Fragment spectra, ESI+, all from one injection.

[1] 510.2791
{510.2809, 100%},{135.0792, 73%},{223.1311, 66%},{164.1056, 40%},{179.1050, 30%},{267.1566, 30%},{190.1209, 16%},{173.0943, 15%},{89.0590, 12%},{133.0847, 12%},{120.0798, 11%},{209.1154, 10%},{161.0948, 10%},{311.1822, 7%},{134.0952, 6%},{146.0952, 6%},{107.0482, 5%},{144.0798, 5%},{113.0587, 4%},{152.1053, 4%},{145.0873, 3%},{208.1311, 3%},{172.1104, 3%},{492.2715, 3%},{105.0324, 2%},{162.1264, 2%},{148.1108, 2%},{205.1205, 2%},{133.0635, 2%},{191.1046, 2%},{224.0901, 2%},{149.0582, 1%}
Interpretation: Likely formula C30H39NO6 ([M+H]+, ion C30H40NO6+). This scan alone may not settle the call. Elutes at 239 s.
Peak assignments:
- 510.2809 precursor
- 311.1822 C17H27O5+ loss of C13H13NO
- 267.1566 C15H23O4+
- 223.1311 C13H19O3+
- 209.1154 C12H17O3+
- 208.1311 C12H18NO2+
- 190.1209 C12H16NO+
- 179.1050 C11H15O2+
- 173.0943 C12H13O+
- 172.1104 C12H14N+
- 164.1056 C10H14NO+
- 161.0948 C11H13O+
- 152.1053 C9H14NO+
- 146.0952 C10H12N+
- 144.0798 C10H10N+
- 135.0792 C9H11O+
- 134.0952 C9H12N+
- 120.0798 C8H10N+
- 113.0587 C6H9O2+
- 107.0482 C7H7O+

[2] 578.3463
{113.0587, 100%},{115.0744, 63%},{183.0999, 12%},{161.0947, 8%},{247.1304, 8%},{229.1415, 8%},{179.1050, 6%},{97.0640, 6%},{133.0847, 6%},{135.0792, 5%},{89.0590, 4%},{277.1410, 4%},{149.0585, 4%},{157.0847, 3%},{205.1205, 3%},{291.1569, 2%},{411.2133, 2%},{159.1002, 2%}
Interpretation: Small ions: 133.0847 C6H13O3+, 115.0744 C6H11O2+, 113.0587 C6H9O2+, 97.0640 C6H9O+. Ranked ion formulas (unconfirmed): C28H52NO11+ 0.11. Elutes at 278 s.

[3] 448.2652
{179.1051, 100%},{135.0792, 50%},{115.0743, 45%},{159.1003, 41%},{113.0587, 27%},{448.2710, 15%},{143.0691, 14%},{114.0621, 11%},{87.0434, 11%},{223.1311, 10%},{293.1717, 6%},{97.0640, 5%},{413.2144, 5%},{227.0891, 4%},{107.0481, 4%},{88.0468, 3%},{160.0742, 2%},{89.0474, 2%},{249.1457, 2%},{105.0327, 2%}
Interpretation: Best ion formula, uncertain: C25H38NO6+. Elutes at 260 s.
Peak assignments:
- 293.1717 C17H25O4+ loss of C8H13NO2
- 223.1311 C13H19O3+
- 179.1051 C11H15O2+
- 159.1003 C8H15O3+
- 143.0691 C7H11O3+
- 135.0792 C9H11O+
- 115.0743 C6H11O2+
- 113.0587 C6H9O2+
- 97.0640 C6H9O+
- 87.0434 C4H7O2+

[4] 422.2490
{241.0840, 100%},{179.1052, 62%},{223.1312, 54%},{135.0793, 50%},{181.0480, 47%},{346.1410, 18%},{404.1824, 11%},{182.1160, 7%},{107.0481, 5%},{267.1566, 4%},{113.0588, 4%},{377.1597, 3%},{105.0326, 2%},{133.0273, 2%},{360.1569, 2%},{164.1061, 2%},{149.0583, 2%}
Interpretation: Best ion formula, uncertain: C23H36NO6+. This scan alone may not settle the call. Elutes at 237 s.
Peak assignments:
- 267.1566 C15H23O4+ loss of C8H13NO2
- 223.1312 C13H19O3+ loss of C10H17NO3
- 182.1160 C10H16NO2+
- 181.0480 C9H9O4+
- 179.1052 C11H15O2+
- 135.0793 C9H11O+
- 107.0481 C7H7O+
Candidates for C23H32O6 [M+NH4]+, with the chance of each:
- CC(C)(c1ccc(OCCOCCO)cc1)c1ccc(OCCOCCO)cc1, p=0.10
- CC(C)(c1ccc(OCCO)cc1)c1ccc(OCCOCCOCCO)cc1 (in silico), p=0.10
- not listed, p=0.80

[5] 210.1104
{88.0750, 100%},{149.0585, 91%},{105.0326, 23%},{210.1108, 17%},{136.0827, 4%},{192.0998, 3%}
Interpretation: Tentatively N,N-bis(2-hydroxyethyl)benzamide, O=C(c1ccccc1)N(CCO)CCO or a related isomer (C11H15NO3, [M+H]+). Elutes at 251 s.
Peak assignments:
- 210.1108 precursor
- 149.0585 C9H9O2+ loss of C2H7NO
- 105.0326 C7H5O+ loss of C4H11NO2
- 88.0750 C4H10NO+ loss of C7H6O2
Candidates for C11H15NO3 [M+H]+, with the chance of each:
- N,N-bis(2-hydroxyethyl)benzamide, O=C(c1ccccc1)N(CCO)CCO, p=0.40
- not listed, p=0.60

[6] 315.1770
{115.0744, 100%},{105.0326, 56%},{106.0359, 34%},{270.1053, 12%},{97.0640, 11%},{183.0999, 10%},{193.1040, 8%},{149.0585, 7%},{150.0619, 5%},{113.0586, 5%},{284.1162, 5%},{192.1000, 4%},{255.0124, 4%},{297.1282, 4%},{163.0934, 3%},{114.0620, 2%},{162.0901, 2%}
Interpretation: Small ions: 115.0744 C6H11O2+, 97.0640 C6H9O+. Elutes at 253 s.

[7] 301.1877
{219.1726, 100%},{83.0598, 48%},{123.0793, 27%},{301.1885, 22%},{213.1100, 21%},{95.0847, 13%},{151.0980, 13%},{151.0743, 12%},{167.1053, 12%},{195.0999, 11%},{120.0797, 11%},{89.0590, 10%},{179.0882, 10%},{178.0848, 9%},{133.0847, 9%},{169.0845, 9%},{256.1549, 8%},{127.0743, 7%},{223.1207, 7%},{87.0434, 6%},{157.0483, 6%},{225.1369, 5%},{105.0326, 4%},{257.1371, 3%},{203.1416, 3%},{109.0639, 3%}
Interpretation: Best ion formula, uncertain: C18H25N2O2+. Elutes at 222 s.
Peak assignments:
- 301.1885 precursor
- 225.1369 C15H17N2+ loss of C3H8O2
- 223.1207 C15H15N2+ loss of C3H10O2
- 219.1726 C15H23O+ loss of C3H2N2O
- 178.0848 C10H12NO2+ loss of C8H13N
- 167.1053 C10H15O2+ loss of C8H10N2
- 151.0980 C9H13NO+•
- 151.0743 C9H11O2+ loss of C9H14N2
- 127.0743 C7H11O2+ loss of C11H14N2
- 123.0793 C8H11O+ loss of C10H14N2O
- 120.0797 C8H10N+ loss of C10H15NO2
- 95.0847 C7H11+
- 87.0434 C4H7O2+
- 83.0598 C4H7N2+

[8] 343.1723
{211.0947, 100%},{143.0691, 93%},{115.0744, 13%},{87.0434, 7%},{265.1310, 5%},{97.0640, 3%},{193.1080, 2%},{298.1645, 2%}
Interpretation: Best ion formula, uncertain: C17H27O7+. This ion alone may not settle the call. Elutes at 243 s.
Peak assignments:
- 211.0947 C11H15O4+ loss of C6H12O3
- 143.0691 C7H11O3+
- 115.0744 C6H11O2+
- 87.0434 C4H7O2+

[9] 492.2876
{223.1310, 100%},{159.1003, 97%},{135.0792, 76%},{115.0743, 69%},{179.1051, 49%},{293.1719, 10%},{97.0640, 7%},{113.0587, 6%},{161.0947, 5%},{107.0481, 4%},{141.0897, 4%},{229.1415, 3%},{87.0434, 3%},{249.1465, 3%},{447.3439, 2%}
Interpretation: Small ions: 159.1003 C8H15O3+, 135.0792 C9H11O+, 115.0743 C6H11O2+, 113.0587 C6H9O2+, 97.0640 C6H9O+. Ranked ion formulas (unconfirmed): C25H43NNaO7+ 0.15. Elutes at 260 s.

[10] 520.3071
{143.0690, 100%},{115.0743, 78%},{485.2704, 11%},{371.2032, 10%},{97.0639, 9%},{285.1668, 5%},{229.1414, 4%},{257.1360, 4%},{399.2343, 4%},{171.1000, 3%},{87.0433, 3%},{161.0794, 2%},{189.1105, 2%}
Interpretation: Best ion formula, uncertain: C25H46NO10+. Elutes at 253 s.
Peak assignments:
- 485.2704 C25H41O9+ loss of H2O + NH3
- 371.2032 C19H31O7+ loss of C6H15NO3
- 285.1668 C15H25O5+
- 257.1360 C13H21O5+
- 229.1414 C12H21O4+
- 143.0690 C7H11O3+
- 115.0743 C6H11O2+
- 97.0639 C6H9O+

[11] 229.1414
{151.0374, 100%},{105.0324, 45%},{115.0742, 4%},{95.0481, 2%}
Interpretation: Best ion formula, uncertain: C12H21O4+. This ion alone may not settle the call. Elutes at 280 s.

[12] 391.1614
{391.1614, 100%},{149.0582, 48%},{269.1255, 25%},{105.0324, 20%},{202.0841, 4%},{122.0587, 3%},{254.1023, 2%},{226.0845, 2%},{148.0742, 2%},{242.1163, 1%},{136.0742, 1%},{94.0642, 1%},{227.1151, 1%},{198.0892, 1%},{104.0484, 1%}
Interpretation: Likely formula C23H22N2O4 ([M+H]+, ion C23H23N2O4+). Elutes at 215 s.
Peak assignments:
- 391.1614 precursor
- 269.1255 C16H17N2O2+ loss of C7H6O2
- 226.0845 C14H12NO2+ loss of C9H11NO2
- 202.0841 C12H12NO2+ loss of C11H11NO2
- 149.0582 C9H9O2+
- 148.0742 C9H10NO+
- 122.0587 C7H8NO+
- 105.0324 C7H5O+

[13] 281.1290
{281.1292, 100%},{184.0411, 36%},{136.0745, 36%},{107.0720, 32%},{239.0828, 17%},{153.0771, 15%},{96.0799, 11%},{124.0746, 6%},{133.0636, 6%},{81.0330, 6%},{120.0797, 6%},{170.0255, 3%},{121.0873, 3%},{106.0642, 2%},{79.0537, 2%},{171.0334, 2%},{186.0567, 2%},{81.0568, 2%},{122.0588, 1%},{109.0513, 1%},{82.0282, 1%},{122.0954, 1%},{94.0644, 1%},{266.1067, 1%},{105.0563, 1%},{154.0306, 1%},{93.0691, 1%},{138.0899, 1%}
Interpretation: Likely formula C14H20N2O2S ([M+H]+, ion C14H21N2O2S+). Elutes at 280 s.
Peak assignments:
- 281.1292 precursor
- 239.0828 C11H15N2O2S+ loss of C3H6
- 186.0567 C8H12NO2S+ loss of C6H9N
- 184.0411 C8H10NO2S+ loss of C6H11N
- 170.0255 C7H8NO2S+ loss of C7H13N
- 153.0771 C8H11NO2+•
- 136.0745 C8H10NO+ loss of C6H11NOS
- 133.0636 C9H9O+ loss of C5H12N2OS
- 124.0746 C7H10NO+ loss of C7H11NOS
- 120.0797 C8H10N+ loss of C6H11NO2S
- 107.0720 C7H9N+•
- 106.0642 C7H8N+ loss of C7H13NO2S
- 96.0799 C6H10N+ loss of C8H11NO2S
- 81.0330 C5H5O+
- 79.0537 C6H7+

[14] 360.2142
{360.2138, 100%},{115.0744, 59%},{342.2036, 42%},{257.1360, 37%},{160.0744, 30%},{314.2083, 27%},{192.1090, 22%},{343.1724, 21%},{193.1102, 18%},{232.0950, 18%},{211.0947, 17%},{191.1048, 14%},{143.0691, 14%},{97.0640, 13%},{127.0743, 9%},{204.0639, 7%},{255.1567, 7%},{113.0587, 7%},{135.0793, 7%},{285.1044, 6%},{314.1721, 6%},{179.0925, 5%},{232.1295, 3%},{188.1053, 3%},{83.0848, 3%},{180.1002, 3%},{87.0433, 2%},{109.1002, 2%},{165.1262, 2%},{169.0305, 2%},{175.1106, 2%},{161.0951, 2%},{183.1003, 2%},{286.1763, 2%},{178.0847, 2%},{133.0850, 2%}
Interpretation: Best ion formula, uncertain: C21H30NO4+. Elutes at 273 s.
Peak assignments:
- 360.2138 precursor
- 342.2036 C21H28NO3+ loss of H2O
- 314.2083 C20H28NO2+ loss of CH2O2
- 314.1721 C19H24NO3+ loss of C2H6O
- 255.1567 C14H23O4+ loss of C7H7N
- 232.0950 C13H14NO3+ loss of C8H16O
- 211.0947 C11H15O4+ loss of C10H15N
- 204.0639 C11H10NO3+ loss of C10H20O
- 191.1048 C12H15O2+ loss of C9H15NO2
- 188.1053 C12H14NO+ loss of C9H16O3
- 180.1002 C10H14NO2+ loss of C11H16O2
- 160.0744 C10H10NO+
- 143.0691 C7H11O3+
- 135.0793 C9H11O+
- 127.0743 C7H11O2+
- 115.0744 C6H11O2+
- 113.0587 C6H9O2+
- 109.1002 C8H13+
- 97.0640 C6H9O+
- 87.0433 C4H7O2+
- 83.0848 C6H11+

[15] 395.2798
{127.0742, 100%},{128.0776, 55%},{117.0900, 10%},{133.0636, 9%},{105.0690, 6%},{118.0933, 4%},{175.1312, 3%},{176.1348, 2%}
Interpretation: Small ions: 127.0742 C7H11O2+, 117.0900 C6H13O2+, 105.0690 C8H9+. Elutes at 251 s.

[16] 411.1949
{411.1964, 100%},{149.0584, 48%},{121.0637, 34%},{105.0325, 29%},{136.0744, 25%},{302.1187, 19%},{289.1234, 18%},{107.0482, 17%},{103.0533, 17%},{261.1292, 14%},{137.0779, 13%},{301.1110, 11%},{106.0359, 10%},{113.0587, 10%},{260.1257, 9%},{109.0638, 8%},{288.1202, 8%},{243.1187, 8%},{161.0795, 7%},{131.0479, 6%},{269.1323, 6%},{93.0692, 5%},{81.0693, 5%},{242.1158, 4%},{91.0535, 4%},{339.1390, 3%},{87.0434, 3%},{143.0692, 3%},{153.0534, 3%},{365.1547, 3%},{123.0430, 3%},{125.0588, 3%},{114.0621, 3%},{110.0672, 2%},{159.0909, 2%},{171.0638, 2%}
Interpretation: Best ion formula, uncertain: C19H32NaO8+. This ion alone may not settle the call. Elutes at 217 s.
Peak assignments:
- 411.1964 precursor
- 365.1547 C17H26NaO7+ loss of C2H6O
- 339.1390 C15H24NaO7+ loss of C4H8O
- 289.1234 C11H22NaO7+ loss of C8H10O
- 261.1292 C10H22NaO6+ loss of C9H10O2
- 243.1187 C10H20NaO5+ loss of C9H12O3
- 171.0638 C8H11O4+
- 161.0795 C7H13O4+
- 153.0534 C8H9O3+
- 149.0584 C9H9O2+
- 143.0692 C7H11O3+
- 131.0479 C9H7O+
- 125.0588 C7H9O2+
- 123.0430 C7H7O2+
- 121.0637 C8H9O+
- 113.0587 C6H9O2+
- 109.0638 C7H9O+
- 107.0482 C7H7O+
- 105.0325 C7H5O+
- 103.0533 C8H7+
- 93.0692 C7H9+
- 91.0535 C7H7+
- 87.0434 C4H7O2+
- 81.0693 C6H9+

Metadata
Species: Homo sapiens
Mass spectrometer: Q Exactive
Method: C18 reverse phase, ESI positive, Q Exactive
Material: tooth powder
Extract: methanol-water (1:1)
Clinical group: no disease reported
Study: phase2 1000 teeth
